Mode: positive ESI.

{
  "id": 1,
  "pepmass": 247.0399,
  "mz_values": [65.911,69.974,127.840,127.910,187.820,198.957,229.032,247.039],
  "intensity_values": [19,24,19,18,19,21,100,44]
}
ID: Candidate ion formulas, none certain: C7H12NaO8+ (score 0.20, explains 27%); C13H11O3S+ (score 0.10, explains 27%). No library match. Eluted at 1.1 min. CE 10.

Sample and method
Mass spectrometer: Waters SYNAPT G2-S
